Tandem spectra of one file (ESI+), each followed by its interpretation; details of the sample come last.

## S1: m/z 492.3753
120.0818 6 C8H10N+
124.1108 4 C8H14N+
126.0925 5 C7H12NO+
128.0702 14 C6H10NO2+
135.0847 4
161.1335 12 C12H17+
164.0701 5 C9H10NO2+
179.1515 4
180.0997 9 C10H14NO2+
184.0711 9
207.0311 4
215.1407 8 C15H19O+
269.1140 4 C17H17O3+
284.0882 4
285.1831 5
332.0366 4
350.0871 6
474.3578 100 C29H48NO4+
475.3561 30
476.3647 6
Annotation: Likely formula C29H49NO5 ([M+H]+, ion C29H50NO5+). Class: Steroids and steroid derivatives. Confidence 0.86. Elutes at 4.0 min.

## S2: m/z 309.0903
120.0819 4
136.0750 4
180.0788 12 C13H10N+
205.0770 15 C14H9N2+
206.0829 44
207.0950 9
217.0784 13
223.0641 4
234.0806 7
235.0876 10 C15H11N2O+
263.0817 100 C16H11N2O2+
264.0843 15
281.0930 4 C16H13N2O3+
Annotation: [M+H]+ of C17H12N2O4, probably Flazin, O=C(O)c1cc2c([nH]c3ccccc32)c(-c2ccc(CO)o2)n1. Class: Harmala alkaloids. Confidence 0.80. Elutes at 4.1 min.
Candidates for C17H12N2O4 [M+H]+, with the chance of each: Flazin, O=C(O)c1cc2c([nH]c3ccccc32)c(-c2ccc(CO)o2)n1 0.80; something else 0.20

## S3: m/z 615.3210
202.0829 17
313.1537 9
314.1604 3
315.1671 8
321.1581 8
325.1544 18
326.1572 4
343.1651 4
344.1729 12
365.1489 50
366.1560 30 C22H21N3NaO+
367.1609 12
446.2382 7
490.2298 43
491.2395 36
492.2431 32
493.2485 10
506.1962 7
571.3216 10 C32H44N4NaO4+
593.3348 6
613.3029 28
615.3163 100 C33H44N4NaO6+ precursor
Annotation: Tentatively Urobilinogen, CCC1=C(C)C(Cc2[nH]c(Cc3[nH]c(CC4NC(=O)C(C)=C4CC)c(C)c3CCC(=O)O)c(CCC(=O)O)c2C)NC1=O (C33H44N4O6, [M+Na]+). Class: Tetrapyrroles and derivatives. Confidence 0.61. Elutes at 4.1 min.
Candidates for C33H44N4O6 [M+Na]+, with the chance of each: Urobilinogen, CCC1=C(C)C(Cc2[nH]c(Cc3[nH]c(CC4NC(=O)C(C)=C4CC)c(C)c3CCC(=O)O)c(CCC(=O)O)c2C)NC1=O 0.61; CCC1=C(C)C(Cc2[nH]c(Cc3[nH]c(CC4NC(=O)C(CC)=C4C)c(C)c3CCC(=O)O)c(CCC(=O)O)c2C)NC1=O 0.05; something else 0.34

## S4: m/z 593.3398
343.1664 100
344.1732 93 C22H22N3O+
345.1804 53
346.1838 8
466.2350 5
467.2408 5 C28H35O6+
468.2499 17
469.2567 15 C28H37O6+
470.2658 76
471.2687 19
591.3181 14
593.3333 27 C33H45N4O6+ precursor
Annotation: Likely formula C33H44N4O6 ([M+H]+, ion C33H45N4O6+). Class: Tetrapyrroles and derivatives. A better scan would help confirm this. Confidence 0.71. Elutes at 4.2 min.
Candidates for C33H44N4O6 [M+H]+, with the chance of each: CCC1=C(C)C(=O)NC1CC1=NC(=Cc2[nH]c(CC3NC(=O)C(CC)C3C)c(C)c2CCC(=O)O)C(CCC(=O)O)=C1C (in silico) 0.09; CCC=C(C)C(Cc1[nH]c(C=C2N=C(CC3NC(=O)C(C)=C3CC)C(C)=C2CCC(=O)O)c(CCC(=O)O)c1C)NC=O 0.03; something else 0.88

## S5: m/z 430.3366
81.0345 2 C5H5O+
100.0757 7 C5H10NO+
110.0624 2
128.0712 40 C6H10NO2+
129.0738 3
140.1072 5 C8H14NO+
147.1171 2 C11H15+
156.1016 2 C8H14NO2+
158.1164 2 C8H16NO2+
161.1337 13
255.2115 8 C19H27+
273.2241 6
274.2243 2
412.3221 2 C27H42NO2+
430.3323 100 C27H44NO3+ precursor
Annotation: Best ion formula, uncertain: C27H44NO3+. A better scan would help confirm this. Confidence 0.76. Elutes at 4.2 min.

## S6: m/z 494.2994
396.3265 49 C27H42NO+
397.3306 16
414.3376 100 C27H44NO2+
415.3398 34
494.2921 8 C27H44NO5S+ precursor
Annotation: Likely formula C27H43NO5S ([M+H]+, ion C27H44NO5S+). Confidence 0.81. Elutes at 4.2 min.

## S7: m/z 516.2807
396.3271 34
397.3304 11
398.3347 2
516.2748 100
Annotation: Best ion formula, uncertain: C27H43NNaO5S+. This ion alone may not settle the call. Elutes at 4.2 min.

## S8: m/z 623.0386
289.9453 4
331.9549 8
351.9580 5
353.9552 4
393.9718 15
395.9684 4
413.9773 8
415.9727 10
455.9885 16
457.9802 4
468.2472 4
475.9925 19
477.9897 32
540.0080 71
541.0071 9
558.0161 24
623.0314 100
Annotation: Likely inorganic or metal-containing ion. A better scan would help confirm this. Confidence 0.75. Elutes at 4.3 min.

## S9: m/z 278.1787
69.0698 33 C5H9+
70.0662 5 C4H8N+
84.0815 7 C5H10N+
86.0967 100 C5H12N+
87.1002 8
103.0541 33 C8H7+
107.0503 10 C7H7O+
112.0765 65 C6H10NO+
123.0442 94 C7H7O2+
124.0489 7
129.0705 7 C10H9+
131.0498 68 C9H7O+
132.0523 9
133.0653 12 C9H9O+
147.0802 14 C10H11O+
149.0596 59 C9H9O2+
150.0622 16
168.1383 44 C10H18NO+
169.1442 6
193.0872 5
260.1653 5 C16H22NO2+
278.1760 19 C16H24NO3+ precursor
Annotation: Likely formula C16H23NO3 ([M+H]+, ion C16H24NO3+). Confidence 0.79. Elutes at 4.4 min.

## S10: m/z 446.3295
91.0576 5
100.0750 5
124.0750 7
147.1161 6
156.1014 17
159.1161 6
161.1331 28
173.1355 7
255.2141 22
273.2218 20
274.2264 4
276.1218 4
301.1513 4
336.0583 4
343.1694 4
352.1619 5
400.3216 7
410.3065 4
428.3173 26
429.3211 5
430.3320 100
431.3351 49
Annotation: Best ion formula, uncertain: C27H44NO4+. A better scan would help confirm this. Elutes at 4.4 min.

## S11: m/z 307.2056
83.0860 6 C6H11+
108.0807 6 C7H10N+
109.0882 5
122.0966 100 C8H12N+
123.1005 12
136.1124 5 C9H14N+
164.1088 8
180.1030 5 C10H14NO2+
182.1180 42 C10H16NO2+
247.1801 8 C15H23N2O+
Annotation: Best ion formula, uncertain: C17H27N2O3+. Confidence 0.51. Elutes at 4.4 min.

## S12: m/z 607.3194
124.0768 5 C7H10NO+
180.1021 100 C10H14NO2+
181.1052 19
182.0811 10 C9H12NO3+
303.1707 76
304.1727 26
305.1697 5
317.1499 11
357.1840 5 C25H25O2+
482.2266 7
Annotation: Likely formula C33H42N4O7 ([M+H]+, ion C33H43N4O7+). Class: Tetrapyrroles and derivatives. Confidence 0.88. Elutes at 4.4 min.

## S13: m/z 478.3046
380.3315 100 C27H42N+
381.3351 27
382.3383 7
398.3424 35 C27H44NO+
399.3438 11
478.2997 17 C27H44NO4S+ precursor
Annotation: Best ion formula, uncertain: C27H44NO4S+. Class: Steroids and steroid derivatives. Confidence 0.63. Elutes at 4.5 min.

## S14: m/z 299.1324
79.0533 6 C6H7+
91.0550 5 C7H7+
103.0552 9 C8H7+
105.0460 5
105.0704 23 C8H9+
107.0495 100 C7H7O+
108.0522 7
115.0556 5
121.0656 5 C8H9O+
131.0496 6 C9H7O+
133.0653 49 C9H9O+
134.0701 5
145.0655 28 C10H9O+
159.0797 9 C11H11O+
231.0832 6
245.0950 4 C18H13O+
Annotation: Tentatively Enterolactone, O=C1OCC(Cc2cccc(O)c2)C1Cc1cccc(O)c1 (C18H18O4, [M+H]+). Confidence 0.65. Elutes at 4.5 min.
Candidates for C18H18O4 [M+H]+, with the chance of each: Enterolactone, O=C1OCC(Cc2cccc(O)c2)C1Cc1cccc(O)c1 0.65; 4,5-bis[(3-hydroxyphenyl)methyl]oxolan-3-one, O=C1COC(Cc2cccc(O)c2)C1Cc1cccc(O)c1 0.21; 4,4-bis[(3-hydroxyphenyl)methyl]oxolan-2-one, O=C1CC(Cc2cccc(O)c2)(Cc2cccc(O)c2)CO1 0.06; something else 0.08

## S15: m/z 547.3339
299.1761 100
300.1834 81
301.1862 16
422.2411 8
423.2515 23 C27H35O4+
424.2560 14 C25H34N3O3+
547.3265 20 C32H43N4O4+ precursor
Annotation: Likely formula C32H42N4O4 ([M+H]+, ion C32H43N4O4+). Confidence 0.80. Elutes at 4.5 min.

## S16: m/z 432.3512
112.0758 20 C6H10NO+
161.1332 8 C12H17+
273.2227 4 C19H29O+
414.3375 100 C27H44NO2+
415.3412 34
416.3435 5
Annotation: [M+H]+ of C27H45NO3; a weak lead is CC1CNC2C(C)C3C(CC4C5CCC6CC(O)CCC6(C)C5CCC43C)OC2(O)C1 or something close to it. Class: Steroids and steroid derivatives. Confidence 0.51. Elutes at 4.5 min.
Candidates for C27H45NO3 [M+H]+, with the chance of each: CC1CNC2C(C)C3C(CC4C5CCC6CC(O)CCC6(C)C5CCC43C)OC2(O)C1 0.35; CC1CNC2(CC1O)OC1CC3C4CCC5CC(O)CCC5(C)C4CCC3(C)C1C2C 0.06; Peimine, CC1CCC2N(C1)CC1C3CC4C(CC(O)C5CC(O)CCC54C)C3CCC1C2(C)O 0.03; something else 0.56

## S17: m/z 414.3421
84.0805 10 C5H10N+
107.0489 5 C7H7O+
112.0757 23 C6H10NO+
133.1019 5 C10H13+
140.1057 8 C8H14NO+
147.0203 4
147.1177 5 C11H15+
161.1344 7
169.1060 4
211.0165 6
214.9996 4
255.2097 9 C19H27+
266.8845 6
273.2230 9 C19H29O+
319.0668 5
337.0739 10
380.2988 4
414.3366 100 C27H44NO2+ precursor
Annotation: Best ion formula, uncertain: C27H44NO2+. A better scan would help confirm this. Confidence 0.84. Elutes at 4.5 min.
Candidates for C27H43NO2 [M+H]+, with the chance of each: CC(C)CCCC(C)C1CCC2C3CC(=O)C4=CC(=NO)CCC4(C)C3CCC12C 0.09; CC(CN1CCCC(=O)C1)C1CCC2C3CC=C4CC(O)CCC4(C)C3CCC12C 0.09; CC(C)CCCC(C)C1CCC2C3CC(=O)C4=CNC(=O)CCC4(C)C3CCC12C 0.06; CC(CC1CCN(C)C1=O)C1CCC2C3CC=C4CC(O)CCC4(C)C3CCC12C 0.04; CC(CN1CCC(=O)CC1)C1CCC2C3CC=C4CC(O)CCC4(C)C3CCC12C 0.03; something else 0.69

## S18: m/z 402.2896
107.0494 54 C7H7O+
107.0831 5 C8H11+
108.0536 17
108.0806 31 C7H10N+
109.0858 10
110.0981 5
122.1008 5
150.0928 38
151.0927 13
155.1434 7 C10H19O+
163.1472 6 C12H19+
166.0846 5 C9H12NO2+
168.1016 100 C9H14NO2+
169.1060 54
180.1004 5 C10H14NO2+
214.1225 7 C14H16NO+
253.1950 5 C19H25+
274.1458 8
275.1499 20 C13H23O6+
Annotation: Likely formula C21H39NO6 ([M+H]+, ion C21H40NO6+). A better scan would help confirm this. Confidence 0.78. Elutes at 4.6 min.

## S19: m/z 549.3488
299.1764 100
300.1830 69
301.1873 17
422.2436 5
423.2508 6 C27H35O4+
424.2600 11
425.2665 10 C27H37O4+
426.2743 4
547.3293 8
549.3436 15 C32H45N4O4+ precursor
Annotation: Likely formula C32H44N4O4 ([M+H]+, ion C32H45N4O4+). Class: Tetrapyrroles and derivatives. A better scan would help confirm this. Confidence 0.89. Elutes at 4.6 min.

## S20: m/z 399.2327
95.0492 5 C6H7O+
96.0802 7 C6H10N+
105.0700 8 C8H9+
107.0495 61 C7H7O+
108.0524 5
108.0819 45 C7H10N+
126.0907 12 C7H12NO+
150.0918 26 C9H12NO+
159.1181 8
166.0886 6
168.1027 100 C9H14NO2+
169.1054 9
196.9256 5
233.1664 14
272.1292 5 C16H18NO3+
274.1421 10 C16H20NO3+
396.3253 11
Annotation: Likely formula C23H30N2O4 ([M+H]+, ion C23H31N2O4+). A better scan would help confirm this. Confidence 0.72. Elutes at 4.6 min.

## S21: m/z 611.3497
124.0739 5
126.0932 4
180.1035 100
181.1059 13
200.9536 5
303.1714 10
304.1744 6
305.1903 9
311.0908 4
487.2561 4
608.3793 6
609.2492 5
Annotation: Likely formula C33H46N4O7 ([M+H]+, ion C33H47N4O7+). Elutes at 4.6 min.

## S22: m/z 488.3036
145.1019 1 C11H13+
158.0842 1
209.1334 1 C16H17+
223.1426 1
227.1470 1
227.1777 1
295.2473 1
319.2469 2 C17H35O5+
337.2515 2
338.2558 1
412.2855 3 C26H38NO3+
413.2699 10 C26H37O4+
414.2686 2
415.2704 1
426.2876 1 C23H40NO6+
431.2805 1 C26H39O5+
452.2833 1
470.2878 11 C26H41NNaO5+
471.2923 4
472.2900 1
486.2505 2
488.2991 100 C26H43NNaO6+ precursor
Annotation: [M+Na]+ of C26H43NO6; probably glycocholic acid, CC(CCC(=O)NCC(=O)O)C1CCC2C3C(O)CC4CC(O)CCC4(C)C3CC(O)C12C or a near isomer. Class: Steroids and steroid derivatives. Confidence 0.77. Elutes at 4.8 min.

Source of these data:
Source: Homo sapiens
Instrument: maXis
Preparation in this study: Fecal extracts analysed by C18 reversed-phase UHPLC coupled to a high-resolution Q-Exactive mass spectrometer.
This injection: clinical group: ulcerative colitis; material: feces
Data set: IBD Severity Part 2 Human Samples
Tags: Human, IBD, Fecal, Serum
Repository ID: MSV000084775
